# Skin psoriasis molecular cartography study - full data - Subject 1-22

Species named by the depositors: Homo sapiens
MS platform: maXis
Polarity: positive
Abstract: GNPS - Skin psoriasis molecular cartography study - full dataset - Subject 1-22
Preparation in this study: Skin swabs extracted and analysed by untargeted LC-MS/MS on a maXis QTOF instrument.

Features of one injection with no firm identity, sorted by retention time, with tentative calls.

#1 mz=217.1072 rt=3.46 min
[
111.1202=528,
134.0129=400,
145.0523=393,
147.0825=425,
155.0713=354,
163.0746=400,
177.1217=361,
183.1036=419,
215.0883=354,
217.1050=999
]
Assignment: Losses from the precursor: 3 H2O to 163.0746. Formula: undetermined. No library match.

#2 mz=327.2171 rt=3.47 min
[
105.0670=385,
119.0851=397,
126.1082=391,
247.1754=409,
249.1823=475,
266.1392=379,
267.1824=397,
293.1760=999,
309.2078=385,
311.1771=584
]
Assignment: Composition C18H31O5+; not identified further. A better scan would help confirm this. Some main peaks are unassigned, so the spectrum may be mixed.

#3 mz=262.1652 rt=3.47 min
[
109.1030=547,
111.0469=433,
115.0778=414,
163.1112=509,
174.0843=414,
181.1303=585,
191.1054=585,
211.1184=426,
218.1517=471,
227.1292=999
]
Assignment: Best ion formula, uncertain: C12H24NO5+. A better scan would help confirm this. Some main peaks are unassigned, so the spectrum may be mixed.

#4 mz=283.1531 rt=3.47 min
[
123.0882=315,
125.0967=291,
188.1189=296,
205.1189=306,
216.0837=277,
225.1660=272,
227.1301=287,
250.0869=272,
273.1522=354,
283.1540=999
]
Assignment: Best ion formula, uncertain: C15H23O5+. Some main peaks are unassigned, so the spectrum may be mixed.

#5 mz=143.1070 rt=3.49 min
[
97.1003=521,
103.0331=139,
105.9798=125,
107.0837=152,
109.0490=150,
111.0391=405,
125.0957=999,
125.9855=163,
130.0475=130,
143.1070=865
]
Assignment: Ion C8H15O2+, likely [M+H]+ of C8H14O2; structure open.

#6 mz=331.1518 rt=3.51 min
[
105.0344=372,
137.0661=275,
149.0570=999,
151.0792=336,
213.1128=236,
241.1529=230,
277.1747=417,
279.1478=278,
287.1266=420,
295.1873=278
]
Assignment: Best ion formula, uncertain: C17H24NaO5+. Some main peaks are unassigned, so the spectrum may be mixed.

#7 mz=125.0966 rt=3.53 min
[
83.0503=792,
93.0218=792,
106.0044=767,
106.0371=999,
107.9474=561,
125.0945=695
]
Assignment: Best ion formula, uncertain: C8H13O+. Another ion of the same compound would help confirm this. Some main peaks are unassigned, so the spectrum may be mixed.

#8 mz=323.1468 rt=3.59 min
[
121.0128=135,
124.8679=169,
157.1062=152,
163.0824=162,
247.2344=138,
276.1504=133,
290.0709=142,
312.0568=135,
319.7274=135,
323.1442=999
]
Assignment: Best ion formula, uncertain: C15H24NaO6+. The call may need more than this one scan. Some main peaks are unassigned, so the spectrum may be mixed.
